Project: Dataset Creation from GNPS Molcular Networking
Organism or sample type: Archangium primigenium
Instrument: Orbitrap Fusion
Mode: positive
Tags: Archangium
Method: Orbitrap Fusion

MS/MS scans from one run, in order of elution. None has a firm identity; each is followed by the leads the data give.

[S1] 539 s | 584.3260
70.0649 ... 30 "C4H8N+"
86.0961 ... 100 "C5H12N+"
89.0593 ... 16 "C4H9O2+"
102.0546 ... 28 "C4H8NO2+"
133.0854 ... 9 "C6H13O3+"
197.1278 ... 28 "C10H17N2O2+"
225.1227 ... 26 "C11H17N2O3+"
231.1697 ... 15 "C11H23N2O3+"
326.1701 ... 9 "C15H24N3O5+"
354.1649 ... 26 "C16H24N3O6+"
Likely formula C27H45N5O9 ([M+H]+, ion C27H46N5O9+).
Structure candidates for C27H45N5O9 [M+H]+, most likely first: 0.15 CCC(C)C(NC(=O)C1CCC(=O)N1)C(=O)NC(CCC(=O)O)C(=O)NC(C(=O)NC(C(=O)O)C(C)C)C(C)CC (in silico); 0.85 not listed

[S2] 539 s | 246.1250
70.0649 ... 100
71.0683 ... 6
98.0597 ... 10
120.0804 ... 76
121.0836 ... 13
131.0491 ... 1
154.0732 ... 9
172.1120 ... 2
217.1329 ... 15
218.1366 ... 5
Low-mass fragments fit 120.0804 C8H10N+, 98.0597 C5H8NO+, 70.0649 C4H8N+.

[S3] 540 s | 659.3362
70.0649 ... 36 "C4H8N+"
89.0594 ... 19
133.0854 ... 10
217.1329 ... 25 "C13H17N2O+"
245.1127 ... 100
245.1279 ... 16 "C14H17N2O2+"
344.1798 ... 11 "C15H26N3O6+"
416.1111 ... 15
417.1132 ... 12 "C17H17N6O7+"
418.1057 ... 13
[M+H]+ of C32H46N6O9; a weak lead is CC(NC(=O)C(N)C(C)C)C(=O)N1CCCC1C(=O)NC(Cc1ccccc1)C(=O)N1CCCC1C(=O)NC(CCC(=O)O)C(=O)O or something close to it. Likely class: Carboxylic acids and derivatives.
Structure candidates for C32H46N6O9 [M+H]+, most likely first: 0.22 CC(NC(=O)C(N)C(C)C)C(=O)N1CCCC1C(=O)NC(Cc1ccccc1)C(=O)N1CCCC1C(=O)NC(CCC(=O)O)C(=O)O; 0.78 not listed

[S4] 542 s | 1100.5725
217.1330 ... 19 "C13H17N2O+"
230.1129 ... 31 "C9H16N3O4+"
245.1277 ... 16 "C14H17N2O2+"
337.2224 ... 68 "C17H29N4O3+"
365.2172 ... 82 "C18H29N4O4+"
577.2955 ... 16
594.3225 ... 100
595.3256 ... 18
609.3373 ... 21
838.4423 ... 18 "C41H60N9O10+"
Ion formula C55H78N11O13+; adduct and structure open. Likely class: Carboxylic acids and derivatives.

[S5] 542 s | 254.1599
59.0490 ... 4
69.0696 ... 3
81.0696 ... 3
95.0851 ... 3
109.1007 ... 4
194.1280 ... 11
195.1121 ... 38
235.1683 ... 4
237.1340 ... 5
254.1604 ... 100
Neutral losses: NH3 to 237.1340. Low-mass fragments fit 59.0490 C3H7O+.

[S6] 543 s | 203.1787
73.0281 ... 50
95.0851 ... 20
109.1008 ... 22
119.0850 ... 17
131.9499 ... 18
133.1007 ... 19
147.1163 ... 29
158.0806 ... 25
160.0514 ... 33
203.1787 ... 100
Ion formula probably C15H23+.

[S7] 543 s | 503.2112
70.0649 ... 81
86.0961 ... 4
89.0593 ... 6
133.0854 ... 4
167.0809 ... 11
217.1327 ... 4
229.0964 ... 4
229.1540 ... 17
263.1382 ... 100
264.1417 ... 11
Ranked ion formulas (unconfirmed): C24H31N4O8+, score 0.14. Low-mass fragments fit 167.0809 C8H11N2O2+, 89.0593 C4H9O2+, 70.0649 C4H8N+.

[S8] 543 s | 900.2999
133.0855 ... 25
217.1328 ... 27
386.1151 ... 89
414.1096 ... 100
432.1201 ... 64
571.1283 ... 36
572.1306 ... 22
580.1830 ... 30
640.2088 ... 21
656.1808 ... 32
Low-mass fragments fit 133.0855 C6H13O3+.

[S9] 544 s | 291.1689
57.0697 ... 28 "C4H9+"
71.0853 ... 31 "C5H11+"
85.1008 ... 25 "C6H13+"
86.0961 ... 30 "C5H12N+"
89.0593 ... 82
107.0698 ... 23 "C4H11O3+"
120.0803 ... 15 "C8H10N+"
144.1014 ... 48 "C7H14NO2+"
151.0960 ... 12
178.0856 ... 100 "C10H12NO2+"
Likely formula C16H22N2O3 ([M+H]+, ion C16H23N2O3+).

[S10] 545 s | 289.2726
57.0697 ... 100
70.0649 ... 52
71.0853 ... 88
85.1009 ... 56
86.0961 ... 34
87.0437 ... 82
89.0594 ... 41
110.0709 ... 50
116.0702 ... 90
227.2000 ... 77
Low-mass fragments fit 89.0594 C4H9O2+, 87.0437 C4H7O2+, 86.0961 C5H12N+, 85.1009 C6H13+, 71.0853 C5H11+, 70.0649 C4H8N+, 57.0697 C4H9+.

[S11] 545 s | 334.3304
57.0697 ... 40 "C4H9+"
70.0649 ... 13
71.0853 ... 36 "C5H11+"
85.1009 ... 37 "C6H13+"
87.0438 ... 22 "C4H7O2+"
89.0594 ... 100
133.0855 ... 29
227.1998 ... 31
228.2037 ... 13
317.0573 ... 95
Likely formula C19H40O3 ([M+NH4]+, ion C19H44NO3+).
Structure candidates for C19H40O3 [M+NH4]+, most likely first: 0.46 2-(2-pentadecoxyethoxy)ethanol, CCCCCCCCCCCCCCCOCCOCCO; 0.54 not listed

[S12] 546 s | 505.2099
70.0649 ... 78 "C4H8N+"
86.0961 ... 3
89.0594 ... 5
133.0855 ... 3
167.0810 ... 11 "C8H11N2O2+"
217.1328 ... 3
229.0967 ... 3
229.1540 ... 11 "C11H21N2O3+"
263.1382 ... 100 "C14H19N2O3+"
264.1418 ... 11
Ion formula probably C24H33N4O6S+.

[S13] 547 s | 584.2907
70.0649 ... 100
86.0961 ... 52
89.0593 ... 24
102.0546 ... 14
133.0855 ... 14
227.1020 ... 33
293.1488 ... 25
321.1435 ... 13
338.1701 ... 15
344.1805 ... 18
Low-mass fragments fit 133.0855 C6H13O3+, 102.0546 C4H8NO2+, 89.0593 C4H9O2+, 86.0961 C5H12N+, 70.0649 C4H8N+.

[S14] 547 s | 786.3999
89.0594 ... 10
199.1071 ... 16 "C9H15N2O3+"
217.1329 ... 24 "C13H17N2O+"
227.1021 ... 56 "C10H15N2O4+"
229.1179 ... 8
230.1129 ... 12 "C9H16N3O4+"
245.1280 ... 17 "C14H17N2O2+"
296.1599 ... 19
344.1806 ... 100
640.2101 ... 9
Likely formula C38H55N7O11 ([M+H]+, ion C38H56N7O11+).

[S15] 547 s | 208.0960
57.0333 ... 6 "C3H5O+"
59.0490 ... 22 "C3H7O+"
73.0646 ... 100 "C4H9O+"
74.0679 ... 7
120.0804 ... 39 "C8H10N+"
121.0837 ... 2
130.9661 ... 2
131.1063 ... 4
162.0909 ... 10 "C10H12NO+"
166.0858 ... 21 "C9H12NO2+"
[M+H]+ of C11H13NO3; a weak lead is N-acetylphenylalanine, CC(=O)NC(Cc1ccccc1)C(=O)O or something close to it. Likely class: Carboxylic acids and derivatives.
Structure candidates for C11H13NO3 [M+H]+, most likely first: 0.43 N-acetylphenylalanine, CC(=O)NC(Cc1ccccc1)C(=O)O; 0.57 not listed

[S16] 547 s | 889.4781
217.1330 ... 24 "C13H17N2O+"
229.1541 ... 58 "C11H21N2O3+"
245.1277 ... 19 "C14H17N2O2+"
263.1384 ... 14 "C14H19N2O3+"
286.1754 ... 16
360.1910 ... 10
383.2279 ... 100
384.2305 ... 7
530.2955 ... 6
627.3486 ... 10
[M+H]+ of C46H64N8O10; a weak lead is CCC(C)C(NC(=O)C1CCCN1C(=O)CNC(=O)C1CCCN1C(=O)C(Cc1ccccc1)NC(=O)C1CCCN1C(=O)C(Cc1ccc(O)cc1)NC(=O)C(N)C(C)C)C(=O)O or something close to it. Likely class: Carboxylic acids and derivatives.
Structure candidates for C46H64N8O10 [M+H]+, most likely first: 0.27 CCC(C)C(NC(=O)C1CCCN1C(=O)CNC(=O)C1CCCN1C(=O)C(Cc1ccccc1)NC(=O)C1CCCN1C(=O)C(Cc1ccc(O)cc1)NC(=O)C(N)C(C)C)C(=O)O; 0.03 CCC(C)C(NC(=O)C1CCCN1C(=O)CNC(=O)C1CCCN1C(=O)C(Cc1ccccc1)NC(=O)C1CCCN1C(=O)C(NC(=O)C(N)Cc1ccc(O)cc1)C(C)C)C(=O)O (in silico); 0.70 not listed

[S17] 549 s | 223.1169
59.0490 ... 17 "C3H7O+"
73.0282 ... 100 "C3H5O2+"
73.0645 ... 36 "C4H9O+"
89.0594 ... 61 "C4H9O2+"
131.1063 ... 7 "C7H15O2+"
133.0855 ... 18 "C6H13O3+"
149.0229 ... 7
195.1223 ... 8 "C8H19O5+"
200.9718 ... 6
207.0312 ... 8
[M+H]+ of C9H18O6; best candidate, uncertain: 2-[2-[2-(2-hydroxyethoxy)ethoxy]ethoxy]ethyl formate, O=COCCOCCOCCOCCO.
Structure candidates for C9H18O6 [M+H]+, most likely first: 0.50 2-[2-[2-(2-hydroxyethoxy)ethoxy]ethoxy]ethyl formate, O=COCCOCCOCCOCCO; 0.50 not listed

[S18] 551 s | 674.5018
87.0437 ... 17 "C4H7O2+"
89.0594 ... 54 "C4H9O2+"
115.0750 ... 15 "C6H11O2+"
117.0906 ... 85 "C6H13O2+"
133.0855 ... 31 "C6H13O3+"
175.1323 ... 21 "C9H19O3+"
217.1332 ... 18
244.1286 ... 100
245.1302 ... 17
416.1105 ... 15
Ion formula C33H72NO12+; adduct and structure open. Likely class: Organooxygen compounds.

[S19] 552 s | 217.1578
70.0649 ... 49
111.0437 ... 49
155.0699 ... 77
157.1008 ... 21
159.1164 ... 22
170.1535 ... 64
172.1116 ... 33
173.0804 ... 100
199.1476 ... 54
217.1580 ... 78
Neutral losses: H2O to 199.1476. Low-mass fragments fit 172.1116 C12H14N+, 159.1164 C12H15+, 157.1008 C12H13+.

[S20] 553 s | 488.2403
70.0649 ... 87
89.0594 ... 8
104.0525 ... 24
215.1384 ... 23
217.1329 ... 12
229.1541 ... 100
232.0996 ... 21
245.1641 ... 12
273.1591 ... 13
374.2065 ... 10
Ranked ion formulas (unconfirmed): C22H38N3O7S+, score 0.48. Low-mass fragments fit 89.0594 C4H9O2+, 70.0649 C4H8N+.

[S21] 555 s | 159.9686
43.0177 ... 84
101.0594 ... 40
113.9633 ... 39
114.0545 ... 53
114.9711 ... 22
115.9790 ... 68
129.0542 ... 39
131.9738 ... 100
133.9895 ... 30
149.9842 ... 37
Reads as iron adduct ion (FeC3H6NO3+).

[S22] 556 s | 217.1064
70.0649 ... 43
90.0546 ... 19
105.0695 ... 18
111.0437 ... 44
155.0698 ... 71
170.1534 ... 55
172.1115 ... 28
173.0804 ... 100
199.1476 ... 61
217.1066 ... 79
Low-mass fragments fit 173.0804 C8H13O4+, 155.0698 C8H11O3+, 111.0437 C6H7O2+, 70.0649 C4H8N+.

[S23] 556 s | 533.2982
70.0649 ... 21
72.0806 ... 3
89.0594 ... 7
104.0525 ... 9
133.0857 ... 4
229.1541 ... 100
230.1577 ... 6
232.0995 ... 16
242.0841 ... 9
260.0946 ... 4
Ranked ion formulas (unconfirmed): C24H45N4O7S+, score 0.14. Low-mass fragments fit 89.0594 C4H9O2+, 70.0649 C4H8N+.

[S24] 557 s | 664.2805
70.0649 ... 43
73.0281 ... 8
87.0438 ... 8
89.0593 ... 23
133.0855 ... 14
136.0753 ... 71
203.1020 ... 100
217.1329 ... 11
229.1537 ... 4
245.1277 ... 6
Ranked ion formulas (unconfirmed): C33H43N3NaO10+, score 0.35. Low-mass fragments fit 136.0753 C8H10NO+, 133.0855 C6H13O3+, 89.0593 C4H9O2+, 87.0438 C4H7O2+, 73.0281 C3H5O2+, 70.0649 C4H8N+.

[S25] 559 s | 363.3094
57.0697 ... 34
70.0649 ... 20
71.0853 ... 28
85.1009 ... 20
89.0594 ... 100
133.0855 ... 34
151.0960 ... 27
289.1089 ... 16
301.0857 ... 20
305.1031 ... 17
Low-mass fragments fit 151.0960 C6H15O4+, 133.0855 C6H13O3+, 89.0594 C4H9O2+, 85.1009 C6H13+, 71.0853 C5H11+, 70.0649 C4H8N+, 57.0697 C4H9+.

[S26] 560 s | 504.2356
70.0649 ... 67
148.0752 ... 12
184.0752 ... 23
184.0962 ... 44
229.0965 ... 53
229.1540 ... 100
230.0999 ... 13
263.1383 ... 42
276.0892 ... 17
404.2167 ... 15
Ranked ion formulas (unconfirmed): C22H38N3O8S+, score 0.58. Top candidate: [M+H]+ of C22H37N3O8S. Assuming C22H38N3O8S+: assigned ions: 404.2167 C21H30N3O5+, 276.0892 C11H18NO5S+, 263.1383 C14H19N2O3+, 229.1540 C11H21N2O3+, 229.0965 C13H13N2O2+, 184.0962 C9H14NO3+, 148.0752 C9H10NO+, 70.0649 C4H8N+.

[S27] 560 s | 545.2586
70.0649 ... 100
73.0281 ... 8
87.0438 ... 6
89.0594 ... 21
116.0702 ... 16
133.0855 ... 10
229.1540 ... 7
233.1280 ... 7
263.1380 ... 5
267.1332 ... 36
Ranked ion formulas (unconfirmed): C27H37N4O8+, score 0.22. Low-mass fragments fit 133.0855 C6H13O3+, 116.0702 C5H10NO2+, 89.0594 C4H9O2+, 87.0438 C4H7O2+, 73.0281 C3H5O2+, 70.0649 C4H8N+.

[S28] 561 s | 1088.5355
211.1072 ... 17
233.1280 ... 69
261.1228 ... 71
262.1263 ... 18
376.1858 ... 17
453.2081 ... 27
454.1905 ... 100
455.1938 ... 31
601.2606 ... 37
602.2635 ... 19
No annotation.

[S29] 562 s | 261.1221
57.0697 ... 17 "C4H9+"
70.0649 ... 53 "C4H8N+"
71.0853 ... 10 "C5H11+"
85.1008 ... 11 "C6H13+"
136.0753 ... 51 "C8H10NO+"
143.1063 ... 15
155.0809 ... 9 "C7H11N2O2+"
197.1279 ... 100
233.1280 ... 10 "C13H17N2O2+"
261.1228 ... 89 "precursor"
Ion formula C14H17N2O3+; adduct and structure open. Likely class: Carboxylic acids and derivatives.

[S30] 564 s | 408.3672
70.0650 ... 69
72.0806 ... 27
74.0961 ... 22
86.0963 ... 28
89.0594 ... 100
101.0594 ... 49 "C5H9O2+"
133.0856 ... 51
170.0596 ... 23
195.1221 ... 45 "C8H19O5+"
363.3096 ... 25 "C20H43O5+"
Ion formula probably C22H50NO5+.

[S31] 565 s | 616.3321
70.0649 ... 42 "C4H8N+"
73.0282 ... 7 "C3H5O2+"
86.0961 ... 30 "C5H12N+"
87.0437 ... 8 "C4H7O2+"
89.0594 ... 26
133.0855 ... 14
177.1116 ... 5
183.1487 ... 6 "C10H19N2O+"
229.1540 ... 100 "C11H21N2O3+"
230.1580 ... 7
Ion formula probably C31H46N5O8+.

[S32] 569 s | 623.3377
70.0649 ... 98 "C4H8N+"
73.0282 ... 9 "C3H5O2+"
87.0438 ... 9 "C4H7O2+"
89.0594 ... 34 "C4H9O2+"
133.0855 ... 17 "C6H13O3+"
212.1024 ... 33 "C9H14N3O3+"
229.1540 ... 100 "C11H21N2O3+"
281.1489 ... 22
309.1436 ... 13 "C15H21N2O5+"
527.1920 ... 34
Ion formula probably C29H47N6O9+. This spectrum alone may not be enough to confirm it.

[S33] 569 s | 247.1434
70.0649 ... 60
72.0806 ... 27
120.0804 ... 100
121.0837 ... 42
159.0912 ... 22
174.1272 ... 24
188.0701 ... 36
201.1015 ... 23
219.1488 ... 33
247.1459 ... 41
Neutral losses: CO to 219.1488, C2H6O to 201.1015, C3H9N to 188.0701. Low-mass fragments fit 174.1272 C12H16N+, 159.0912 C10H11N2+, 120.0804 C8H10N+, 72.0806 C4H10N+, 70.0649 C4H8N+.

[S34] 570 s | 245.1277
70.0649 ... 51 "C4H8N+"
71.0683 ... 20
72.0806 ... 25 "C4H10N+"
120.0804 ... 100 "C8H10N+"
121.0837 ... 38
159.0912 ... 20 "C10H11N2+"
174.1272 ... 25 "C12H16N+"
188.0700 ... 30 "C11H10NO2+"
201.1016 ... 26 "C12H13N2O+"
219.1488 ... 33
[M+H]+ of C14H16N2O2; a weak lead is cyclo(L-Phe-D-Pro), O=C1NC(Cc2ccccc2)C(=O)N2CCCC12 or something close to it.
Structure candidates for C14H16N2O2 [M+H]+, most likely first: 0.61 cyclo(L-Phe-D-Pro), O=C1NC(Cc2ccccc2)C(=O)N2CCCC12; 0.06 3-benzylidene-6-propan-2-ylpiperazine-2,5-dione, CC(C)C1NC(=O)C(=Cc2ccccc2)NC1=O; 0.33 not listed
